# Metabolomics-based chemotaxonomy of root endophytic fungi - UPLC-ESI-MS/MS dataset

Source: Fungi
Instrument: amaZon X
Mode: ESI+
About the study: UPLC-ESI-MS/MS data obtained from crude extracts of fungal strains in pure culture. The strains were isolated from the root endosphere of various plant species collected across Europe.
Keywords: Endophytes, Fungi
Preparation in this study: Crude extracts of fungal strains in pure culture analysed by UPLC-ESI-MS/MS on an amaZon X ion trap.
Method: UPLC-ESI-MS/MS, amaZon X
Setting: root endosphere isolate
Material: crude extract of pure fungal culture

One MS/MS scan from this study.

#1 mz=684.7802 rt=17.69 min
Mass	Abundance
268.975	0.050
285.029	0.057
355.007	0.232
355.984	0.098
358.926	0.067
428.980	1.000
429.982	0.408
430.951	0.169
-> Reads as inorganic or metal-containing ion.
